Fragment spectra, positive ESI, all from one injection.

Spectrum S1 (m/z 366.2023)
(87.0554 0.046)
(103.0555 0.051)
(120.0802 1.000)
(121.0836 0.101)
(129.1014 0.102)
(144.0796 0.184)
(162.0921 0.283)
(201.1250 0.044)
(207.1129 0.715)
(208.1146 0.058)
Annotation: Likely formula C18H27N3O5 ([M+H]+, ion C18H28N3O5+). Class: Polypeptides. (p = 0.99). Retention 3.7 min.
Structure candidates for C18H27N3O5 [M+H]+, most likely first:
Ser-Phe-Leu, CC(C)CC(NC(=O)C(Cc1ccccc1)NC(=O)C(N)CO)C(=O)O: 0.23
Ser-Phe-Ile, CCC(C)C(NC(=O)C(Cc1ccccc1)NC(=O)C(N)CO)C(=O)O: 0.15
something else: 0.62
Annotated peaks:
m/z 207.1129 C11H15N2O2+
m/z 162.0921 C10H12NO+
m/z 144.0796 C10H10N+
m/z 129.1014 C6H13N2O+
m/z 120.0802 C8H10N+
m/z 87.0554 C3H7N2O+

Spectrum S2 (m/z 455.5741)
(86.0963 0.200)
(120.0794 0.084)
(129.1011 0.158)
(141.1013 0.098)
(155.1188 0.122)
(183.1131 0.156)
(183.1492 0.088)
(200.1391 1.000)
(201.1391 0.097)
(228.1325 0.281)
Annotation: Low-mass fragments fit 155.1188 C8H15N2O+, 86.0963 C5H12N+. Possible markers: 86.0963 (leucine or isoleucine immonium). Formula: undetermined. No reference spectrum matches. Retention 3.7 min.

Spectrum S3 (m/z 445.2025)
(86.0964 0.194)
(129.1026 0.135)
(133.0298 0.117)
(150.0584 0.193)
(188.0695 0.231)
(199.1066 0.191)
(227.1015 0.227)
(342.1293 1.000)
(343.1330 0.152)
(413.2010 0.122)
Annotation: Low-mass fragments fit 86.0964 C5H12N+. Possible markers: 86.0964 (leucine or isoleucine immonium). Formula: undetermined. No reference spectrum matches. Retention 3.9 min.

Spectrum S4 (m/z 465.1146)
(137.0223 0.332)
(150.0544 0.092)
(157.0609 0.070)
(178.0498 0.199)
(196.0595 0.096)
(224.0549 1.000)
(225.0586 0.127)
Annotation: [M+H]+ of C20H20N2O11; best candidate, uncertain: 2,3-dihydroxy-N-benzoylserine dimer, O=C(NC(COC(=O)C(CO)NC(=O)c1cccc(O)c1O)C(=O)O)c1cccc(O)c1O. (p = 0.57). Retention 3.7 min.
Structure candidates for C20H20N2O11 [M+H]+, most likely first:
2,3-dihydroxy-N-benzoylserine dimer, O=C(NC(COC(=O)C(CO)NC(=O)c1cccc(O)c1O)C(=O)O)c1cccc(O)c1O: 0.57
something else: 0.43
Annotated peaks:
m/z 224.0549 C10H10NO5+
m/z 196.0595 C9H10NO4+
m/z 178.0498 C9H8NO3+
m/z 157.0609 C6H9N2O3+
m/z 150.0544 C8H8NO2+
m/z 137.0223 C7H5O3+

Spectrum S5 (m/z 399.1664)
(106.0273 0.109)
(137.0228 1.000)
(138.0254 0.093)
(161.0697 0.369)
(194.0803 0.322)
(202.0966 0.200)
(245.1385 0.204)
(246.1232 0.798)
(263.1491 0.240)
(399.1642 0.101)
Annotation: Tentative composition C20H23N4O5+. (p = 0.67). Retention 4.1 min.
Annotated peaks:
m/z 399.1642 C20H23N4O5+ (precursor)
m/z 263.1491 C13H19N4O2+
m/z 246.1232 C13H16N3O2+
m/z 202.0966 C11H12N3O+
m/z 194.0803 C10H12NO3+
m/z 161.0697 C9H9N2O+
m/z 137.0228 C7H5O3+
m/z 106.0273 C6H4NO+

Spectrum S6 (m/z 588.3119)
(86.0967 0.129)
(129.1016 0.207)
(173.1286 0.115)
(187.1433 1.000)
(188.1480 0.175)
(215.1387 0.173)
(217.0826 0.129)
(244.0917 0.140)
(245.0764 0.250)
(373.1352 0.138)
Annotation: Low-mass fragments fit 86.0967 C5H12N+. Formula: undetermined. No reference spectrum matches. Retention 3.8 min.

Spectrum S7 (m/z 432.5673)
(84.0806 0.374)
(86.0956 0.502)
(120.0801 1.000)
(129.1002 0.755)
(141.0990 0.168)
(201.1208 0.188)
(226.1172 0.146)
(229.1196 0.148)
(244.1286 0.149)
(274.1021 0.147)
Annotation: Low-mass fragments fit 86.0956 C5H12N+, 84.0806 C5H10N+. Possible markers: 86.0956 (leucine or isoleucine immonium), 84.0806 (lysine or pipecolate immonium). Formula: undetermined. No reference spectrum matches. Retention 3.4 min.

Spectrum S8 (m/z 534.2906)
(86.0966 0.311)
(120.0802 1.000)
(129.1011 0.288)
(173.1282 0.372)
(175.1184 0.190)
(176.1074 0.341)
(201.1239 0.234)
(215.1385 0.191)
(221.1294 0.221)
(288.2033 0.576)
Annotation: Low-mass fragments fit 86.0966 C5H12N+. Possible markers: 86.0966 (leucine or isoleucine immonium). Formula: undetermined. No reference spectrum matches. Retention 3.7 min.

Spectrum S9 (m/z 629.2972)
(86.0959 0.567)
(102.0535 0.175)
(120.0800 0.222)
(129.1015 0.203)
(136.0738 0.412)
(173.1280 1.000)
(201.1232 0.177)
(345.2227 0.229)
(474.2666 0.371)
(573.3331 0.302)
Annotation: Low-mass fragments fit 102.0535 C4H8NO2+, 86.0959 C5H12N+. Possible markers: 86.0959 (leucine or isoleucine immonium). Formula: undetermined. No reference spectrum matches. Retention 3.9 min.

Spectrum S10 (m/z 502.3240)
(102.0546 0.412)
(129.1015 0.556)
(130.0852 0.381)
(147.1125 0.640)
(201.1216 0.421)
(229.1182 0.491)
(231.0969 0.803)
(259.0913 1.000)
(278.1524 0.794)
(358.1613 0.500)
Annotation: Likely formula C23H43N5O7 ([M+H]+, ion C23H44N5O7+). A better scan would help confirm this. (p = 0.84). Retention 3.5 min.
Annotated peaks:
m/z 358.1613 C15H24N3O7+
m/z 259.0913 C10H15N2O6+
m/z 231.0969 C9H15N2O5+
m/z 229.1182 C10H17N2O4+
m/z 201.1216 C9H17N2O3+
m/z 147.1125 C6H15N2O2+
m/z 130.0852 C6H12NO2+
m/z 129.1015 C6H13N2O+
m/z 102.0546 C4H8NO2+

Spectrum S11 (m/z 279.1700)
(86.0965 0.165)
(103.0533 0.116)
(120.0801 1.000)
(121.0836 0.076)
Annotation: Tentatively H-Phe-Leu-OH, CC(C)CC(NC(=O)C(N)Cc1ccccc1)C(=O)O or a related isomer (C15H22N2O3, [M+H]+). Class: Carboxylic acids and derivatives. (p = 0.55). Retention 3.5 min.
Annotated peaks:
m/z 120.0801 C8H10N+
m/z 103.0533 C8H7+
m/z 86.0965 C5H12N+

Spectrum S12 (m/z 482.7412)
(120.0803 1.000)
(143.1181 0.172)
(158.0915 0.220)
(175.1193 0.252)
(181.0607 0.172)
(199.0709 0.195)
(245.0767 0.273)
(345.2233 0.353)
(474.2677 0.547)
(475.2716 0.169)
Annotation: Formula: undetermined. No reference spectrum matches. Retention 3.7 min.

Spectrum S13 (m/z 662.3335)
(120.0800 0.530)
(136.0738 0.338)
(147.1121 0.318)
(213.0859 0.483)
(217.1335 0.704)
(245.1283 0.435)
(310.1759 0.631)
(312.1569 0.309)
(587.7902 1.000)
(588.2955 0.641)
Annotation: Formula: undetermined. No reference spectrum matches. Retention 3.6 min.

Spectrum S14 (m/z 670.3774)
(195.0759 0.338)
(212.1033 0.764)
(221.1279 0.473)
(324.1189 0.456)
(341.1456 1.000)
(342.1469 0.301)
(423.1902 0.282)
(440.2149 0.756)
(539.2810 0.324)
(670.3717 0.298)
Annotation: Tentative composition C30H52N7O10+. (p = 0.69). Retention 3.8 min.
Annotated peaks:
m/z 670.3717 C30H52N7O10+ (precursor)
m/z 440.2149 C19H30N5O7+
m/z 221.1279 C12H17N2O2+
m/z 195.0759 C9H11N2O3+

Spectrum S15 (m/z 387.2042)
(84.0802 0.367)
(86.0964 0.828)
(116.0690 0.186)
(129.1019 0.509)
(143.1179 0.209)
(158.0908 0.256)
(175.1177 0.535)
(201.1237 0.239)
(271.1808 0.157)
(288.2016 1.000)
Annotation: Low-mass fragments fit 116.0690 C5H10NO2+, 86.0964 C5H12N+, 84.0802 C5H10N+. Possible markers: 86.0964 (leucine or isoleucine immonium), 84.0802 (lysine or pipecolate immonium). Formula: undetermined. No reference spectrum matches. Retention 3.4 min.

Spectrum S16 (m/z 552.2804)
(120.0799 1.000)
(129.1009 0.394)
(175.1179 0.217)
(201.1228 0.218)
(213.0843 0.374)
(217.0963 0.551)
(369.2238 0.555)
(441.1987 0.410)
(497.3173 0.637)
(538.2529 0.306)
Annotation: Formula: undetermined. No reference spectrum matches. Retention 4.0 min.

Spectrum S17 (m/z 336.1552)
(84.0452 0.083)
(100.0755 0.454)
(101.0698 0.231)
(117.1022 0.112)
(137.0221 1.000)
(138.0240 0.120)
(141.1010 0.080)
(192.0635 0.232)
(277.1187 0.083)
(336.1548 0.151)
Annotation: Low-mass fragments fit 117.1022 C5H13N2O+, 101.0698 C4H9N2O+, 84.0452 C4H6NO+. Candidate ion formulas, none certain: C16H22N3O5+, score 0.46. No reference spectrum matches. Retention 4.2 min.

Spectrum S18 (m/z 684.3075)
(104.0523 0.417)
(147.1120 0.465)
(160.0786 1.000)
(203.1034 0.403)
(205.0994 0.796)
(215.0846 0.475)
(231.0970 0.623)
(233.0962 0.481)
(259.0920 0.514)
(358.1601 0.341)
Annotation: Formula: undetermined. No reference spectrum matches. Retention 3.9 min.

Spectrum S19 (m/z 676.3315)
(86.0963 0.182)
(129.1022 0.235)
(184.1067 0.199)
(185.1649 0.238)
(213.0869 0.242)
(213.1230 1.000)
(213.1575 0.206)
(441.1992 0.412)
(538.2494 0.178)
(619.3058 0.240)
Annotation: Low-mass fragments fit 86.0963 C5H12N+. Possible markers: 86.0963 (leucine or isoleucine immonium). Formula: undetermined. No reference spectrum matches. Retention 4.0 min.

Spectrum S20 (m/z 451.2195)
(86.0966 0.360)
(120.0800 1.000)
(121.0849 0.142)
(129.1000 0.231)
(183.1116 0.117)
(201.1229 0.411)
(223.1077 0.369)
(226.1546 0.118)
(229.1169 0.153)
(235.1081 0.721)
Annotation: Low-mass fragments fit 86.0966 C5H12N+. Possible markers: 86.0966 (leucine or isoleucine immonium). Formula: undetermined. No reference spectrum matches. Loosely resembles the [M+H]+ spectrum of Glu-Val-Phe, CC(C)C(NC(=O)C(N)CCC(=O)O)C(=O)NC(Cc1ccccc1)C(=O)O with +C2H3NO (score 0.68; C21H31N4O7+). Retention 3.5 min.

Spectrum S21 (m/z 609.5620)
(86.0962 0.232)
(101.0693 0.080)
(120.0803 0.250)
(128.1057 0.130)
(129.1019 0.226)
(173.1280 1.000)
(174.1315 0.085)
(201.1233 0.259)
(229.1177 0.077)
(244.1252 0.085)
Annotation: Low-mass fragments fit 101.0693 C4H9N2O+, 86.0962 C5H12N+. Possible markers: 86.0962 (leucine or isoleucine immonium). Formula: undetermined. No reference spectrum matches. Retention 3.9 min.

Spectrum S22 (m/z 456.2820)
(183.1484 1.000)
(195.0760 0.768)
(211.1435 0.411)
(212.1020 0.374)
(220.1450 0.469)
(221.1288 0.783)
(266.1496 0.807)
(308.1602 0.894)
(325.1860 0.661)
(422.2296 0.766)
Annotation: Likely formula C21H37N5O6 ([M+H]+, ion C21H38N5O6+). A better scan would help confirm this. (p = 0.92). Retention 3.6 min.
Structure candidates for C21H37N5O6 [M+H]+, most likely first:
CC(C)CC(NC(=O)C(N)CC(N)=O)C(=O)NC(CC(C)C)C(=O)N1CCCC1C(=O)O (in silico): 0.05
CCC(C)C(NC(=O)C(N)CC(N)=O)C(=O)NC(CC(C)C)C(=O)N1CCCC1C(=O)O (in silico): 0.04
CCC(C)C(NC(=O)C(CC(C)C)NC(=O)C(N)CC(N)=O)C(=O)N1CCCC1C(=O)O (in silico): 0.03
something else: 0.88
Annotated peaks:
m/z 266.1496 C13H20N3O3+
m/z 221.1288 C12H17N2O2+
m/z 212.1020 C9H14N3O3+
m/z 211.1435 C11H19N2O2+
m/z 195.0760 C9H11N2O3+
m/z 183.1484 C10H19N2O+

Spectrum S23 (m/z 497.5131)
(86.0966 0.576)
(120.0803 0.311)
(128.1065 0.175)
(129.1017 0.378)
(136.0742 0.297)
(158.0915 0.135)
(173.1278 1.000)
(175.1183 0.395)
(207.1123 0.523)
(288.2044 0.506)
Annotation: Low-mass fragments fit 86.0966 C5H12N+. Possible markers: 86.0966 (leucine or isoleucine immonium). Formula: undetermined. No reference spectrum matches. Retention 3.5 min.

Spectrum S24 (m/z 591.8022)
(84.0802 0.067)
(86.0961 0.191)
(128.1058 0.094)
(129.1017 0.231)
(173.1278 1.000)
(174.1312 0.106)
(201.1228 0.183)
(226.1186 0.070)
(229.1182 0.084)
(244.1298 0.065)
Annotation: Low-mass fragments fit 86.0961 C5H12N+, 84.0802 C5H10N+. Possible markers: 86.0961 (leucine or isoleucine immonium). Formula: undetermined. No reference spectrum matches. Retention 3.9 min.

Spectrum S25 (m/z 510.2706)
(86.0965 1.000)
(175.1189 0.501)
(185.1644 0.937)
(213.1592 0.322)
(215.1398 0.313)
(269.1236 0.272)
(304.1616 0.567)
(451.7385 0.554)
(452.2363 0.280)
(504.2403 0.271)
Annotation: Low-mass fragments fit 86.0965 C5H12N+. Possible markers: 86.0965 (leucine or isoleucine immonium). Formula: undetermined. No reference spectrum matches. Retention 3.5 min.

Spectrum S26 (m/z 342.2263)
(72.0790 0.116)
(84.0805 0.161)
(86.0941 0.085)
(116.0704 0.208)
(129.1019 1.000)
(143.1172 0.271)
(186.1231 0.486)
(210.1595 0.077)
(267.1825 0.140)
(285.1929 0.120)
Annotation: Tentative composition C18H32NO5+. The call may need more than this one scan. Much of the strong signal is not assigned to this ion. Retention 3.3 min.

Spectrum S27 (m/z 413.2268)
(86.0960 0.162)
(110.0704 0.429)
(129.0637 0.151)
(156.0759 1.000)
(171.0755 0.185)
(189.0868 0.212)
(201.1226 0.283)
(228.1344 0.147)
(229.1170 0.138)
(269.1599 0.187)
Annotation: Low-mass fragments fit 86.0960 C5H12N+. Possible markers: 86.0960 (leucine or isoleucine immonium). Candidate ion formulas, none certain: C20H33N2O7+, score 0.10. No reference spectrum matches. Retention 3.4 min.

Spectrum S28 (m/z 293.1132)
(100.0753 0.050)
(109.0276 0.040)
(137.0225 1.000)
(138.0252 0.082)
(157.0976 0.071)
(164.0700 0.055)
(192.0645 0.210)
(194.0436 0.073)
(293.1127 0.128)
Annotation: Candidate ion formulas, none certain: C14H17N2O5+, score 0.70. If right, neutral C14H16N2O5, [M+H]+. If C14H17N2O5+: main product ions: 194.0436 C9H8NO4+, 192.0645 C10H10NO3+, 164.0700 C9H10NO2+, 157.0976 C7H13N2O2+, 137.0225 C7H5O3+, 109.0276 C6H5O2+, 100.0753 C5H10NO+. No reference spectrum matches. Retention 4.3 min.

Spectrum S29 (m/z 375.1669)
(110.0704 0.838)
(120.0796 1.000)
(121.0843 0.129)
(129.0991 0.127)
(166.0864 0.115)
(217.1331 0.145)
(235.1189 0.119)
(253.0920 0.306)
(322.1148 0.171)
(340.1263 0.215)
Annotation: Losses from the precursor: H2O + NH3 to 340.1263. Candidate ion formulas, none certain: C18H23N4O5+, score 0.10. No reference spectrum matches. Retention 3.8 min.

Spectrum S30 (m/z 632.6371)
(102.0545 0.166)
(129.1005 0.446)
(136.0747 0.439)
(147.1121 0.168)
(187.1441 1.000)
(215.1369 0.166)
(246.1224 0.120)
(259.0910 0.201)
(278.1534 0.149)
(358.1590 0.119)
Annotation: Low-mass fragments fit 102.0545 C4H8NO2+. Formula: undetermined. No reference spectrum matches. Retention 4.1 min.

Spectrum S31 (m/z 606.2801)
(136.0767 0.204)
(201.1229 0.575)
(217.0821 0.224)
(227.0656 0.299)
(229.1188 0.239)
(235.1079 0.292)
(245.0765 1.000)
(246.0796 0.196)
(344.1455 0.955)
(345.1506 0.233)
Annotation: Formula: undetermined. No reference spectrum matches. Retention 3.5 min.

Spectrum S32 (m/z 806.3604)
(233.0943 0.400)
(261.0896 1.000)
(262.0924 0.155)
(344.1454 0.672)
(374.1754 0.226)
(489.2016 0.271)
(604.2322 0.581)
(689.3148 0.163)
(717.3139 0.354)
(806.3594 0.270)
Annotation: Tentative composition C33H56N7O14S+. (p = 0.69). Retention 3.9 min.

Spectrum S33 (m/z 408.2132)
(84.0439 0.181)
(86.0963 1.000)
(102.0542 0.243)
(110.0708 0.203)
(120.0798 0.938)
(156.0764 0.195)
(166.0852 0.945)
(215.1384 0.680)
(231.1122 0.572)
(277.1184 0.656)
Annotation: Likely formula C20H29N3O6 ([M+H]+, ion C20H30N3O6+). (p = 0.99). Retention 3.7 min.
Structure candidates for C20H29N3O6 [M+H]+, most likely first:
Ile-Glu-Phe, CCC(C)C(N)C(=O)NC(CCC(=O)O)C(=O)NC(Cc1ccccc1)C(=O)O: 0.17
Leu-Glu-Phe, CC(C)CC(N)C(=O)NC(CCC(=O)O)C(=O)NC(Cc1ccccc1)C(=O)O: 0.13
something else: 0.70
Annotated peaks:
m/z 231.1122 C13H15N2O2+
m/z 215.1384 C10H19N2O3+
m/z 166.0852 C9H12NO2+
m/z 156.0764 C6H10N3O2+
m/z 120.0798 C8H10N+
m/z 110.0708 C5H8N3+
m/z 102.0542 C4H8NO2+
m/z 86.0963 C5H12N+
m/z 84.0439 C4H6NO+

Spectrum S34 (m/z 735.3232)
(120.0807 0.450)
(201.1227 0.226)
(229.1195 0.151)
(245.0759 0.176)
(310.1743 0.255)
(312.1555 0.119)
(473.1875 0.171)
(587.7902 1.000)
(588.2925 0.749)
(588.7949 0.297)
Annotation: Likely formula C30H50N6O13S ([M+H]+, ion C30H51N6O13S+). A better scan would help confirm this. (p = 0.90). Retention 3.7 min.
Annotated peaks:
m/z 310.1743 C15H24N3O4+
m/z 201.1227 C9H17N2O3+
m/z 120.0807 C8H10N+

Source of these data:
Source given for the study: food metagenome
Acquired on: maXis
This injection: method: C18 RP-UHPLC, positive ESI, maXis Impact; extract: ethanol-water (19:1); strain: Empire brand, raised without antibiotics; material: ground meat
Study: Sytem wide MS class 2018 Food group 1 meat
